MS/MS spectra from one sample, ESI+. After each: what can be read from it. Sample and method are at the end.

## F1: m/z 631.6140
367.369 [100] "C23H47N2O+"
350.343 [30] "C23H44NO+"
368.371 [30]
631.615 [27] "precursor"
628.585 [17]
351.345 [7]
369.381 [6]
86.098 [5]
629.584 [4]
103.123 [4]
Annotation: [M+H]+ of C41H78N2O2; a weak lead is N-[5-[[(Z)-octadec-9-enoyl]amino]pentyl]octadec-9-enamide, CCCCCCCCC=CCCCCCCCC(=O)NCCCCCNC(=O)CCCCCCCC=CCCCCCCCC or something close to it. Likely class: Fatty Acyls. Estimated probability 0.62. RT 12.0 min.
Possible structures for C41H78N2O2 [M+H]+ (probability): N-[5-[[(Z)-octadec-9-enoyl]amino]pentyl]octadec-9-enamide, CCCCCCCCC=CCCCCCCCC(=O)NCCCCCNC(=O)CCCCCCCC=CCCCCCCCC: 62%; something else: 38%

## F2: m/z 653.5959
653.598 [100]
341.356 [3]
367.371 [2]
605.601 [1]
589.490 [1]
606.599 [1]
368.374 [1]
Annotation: Composition C41H78N2NaO2+; not identified further. This ion alone may not settle the call. RT 12.0 min.

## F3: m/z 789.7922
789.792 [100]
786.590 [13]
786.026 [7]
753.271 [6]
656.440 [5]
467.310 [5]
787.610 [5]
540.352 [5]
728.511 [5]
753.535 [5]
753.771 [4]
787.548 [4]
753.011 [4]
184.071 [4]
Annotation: Neutral losses: 2 H2O to 753.771. RT 12.2 min.

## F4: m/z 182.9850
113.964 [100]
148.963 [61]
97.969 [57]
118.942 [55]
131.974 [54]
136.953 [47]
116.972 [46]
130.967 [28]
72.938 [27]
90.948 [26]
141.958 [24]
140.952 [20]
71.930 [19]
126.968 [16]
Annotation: Likely inorganic or metal-containing ion. Estimated probability 0.80. RT 13.4 min.

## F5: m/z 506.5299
506.528 [100] "precursor"
268.301 [30] "C18H38N+"
242.284 [17] "C16H36N+"
269.304 [6]
338.347 [6]
324.330 [5]
Annotation: Ion C34H68NO+, likely [M+H]+ of C34H67NO; structure open. Likely class: Fatty Acyls. Estimated probability 0.73. RT 13.1 min.
Possible structures for C34H67NO [M+H]+ (probability): N-[(Z)-octadec-9-enyl]hexadecanamide, CCCCCCCCC=CCCCCCCCCNC(=O)CCCCCCCCCCCCCCC: 43%; N-hexadecyloctadec-9-enamide, CCCCCCCCC=CCCCCCCCC(=O)NCCCCCCCCCCCCCCCC: 20%; 2-methyl-N-[(Z)-octadec-9-enyl]pentadecanamide, CCCCCCCCC=CCCCCCCCCNC(=O)C(C)CCCCCCCCCCCCC: 6%; N-dodecyldocos-13-enamide, CCCCCCCCC=CCCCCCCCCCCCC(=O)NCCCCCCCCCCCC: 4%; something else: 27%

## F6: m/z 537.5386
282.280 [100] "C18H36NO+"
283.283 [24]
299.306 [22] "C18H39N2O+"
281.294 [13]
300.310 [5]
537.536 [5] "precursor"
284.287 [2]
Annotation: [M+H]+ of C34H68N2O2; a weak lead is N-[2-(hexadecanoylamino)ethyl]hexadecanamide, CCCCCCCCCCCCCCCC(=O)NCCNC(=O)CCCCCCCCCCCCCCC or something close to it. Likely class: Fatty Acyls. Estimated probability 0.68. RT 12.0 min.
Possible structures for C34H68N2O2 [M+H]+ (probability): N-[2-(hexadecanoylamino)ethyl]hexadecanamide, CCCCCCCCCCCCCCCC(=O)NCCNC(=O)CCCCCCCCCCCCCCC: 68%; something else: 32%

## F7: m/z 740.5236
599.502 [100] "C37H68NaO4+"
600.509 [72] "C33H72NNaO4P+"
226.952 [23]
158.963 [15]
263.235 [12] "C16H32NaO+"
601.505 [11]
200.951 [10]
336.926 [7]
337.277 [7]
306.278 [5] "C18H37NNaO+"
Annotation: Likely the lipid PE 34:1 (C39H76NO8P, [M+Na]+). This ion alone may not settle the call. Estimated probability 0.73. RT 13.2 min.

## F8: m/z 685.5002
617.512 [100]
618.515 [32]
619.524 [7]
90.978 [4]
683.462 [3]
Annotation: Formula candidates: C46H69O2S+ 0.13. RT 12.6 min.

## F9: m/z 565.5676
310.311 [100] "C20H40NO+"
282.280 [87] "C18H36NO+"
299.309 [26]
311.313 [21]
327.339 [19]
283.283 [17]
281.296 [13] "C18H37N2+"
309.327 [12] "C20H41N2+"
565.574 [9] "precursor"
328.339 [7]
284.292 [4]
563.365 [3]
Annotation: Likely N-[2-(hexadecanoylamino)ethyl]octadecanamide, CCCCCCCCCCCCCCCCCC(=O)NCCNC(=O)CCCCCCCCCCCCCCC or a close isomer (C36H72N2O2, [M+H]+). Likely class: Fatty Acyls. Estimated probability 0.73. RT 13.1 min.
Possible structures for C36H72N2O2 [M+H]+ (probability): N-[2-(hexadecanoylamino)ethyl]octadecanamide, CCCCCCCCCCCCCCCCCC(=O)NCCNC(=O)CCCCCCCCCCCCCCC: 73%; something else: 27%

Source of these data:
Source given for the study: food metagenome
Mass spectrometer: maXis
Study design: Grain, plant, animal-feed and complex food samples from the Global FoodOmics project were profiled by untargeted LC-MS/MS. The design is a survey of many different foods with no intervention.
Preparation in this study: Ethanol extraction of food samples; C18 reversed-phase UHPLC, Bruker maXis Impact QTOF, positive-mode data-dependent LC-MS/MS.
Extract: ethanol
Food description: 42badult
Method: C18 RP-UHPLC, positive mode LC-MS/MS, Bruker maXis Impact
Material: Grain_mixtures_zoo_foods_corn_base
Data set: GFOP - Food - Plate22 grain complex
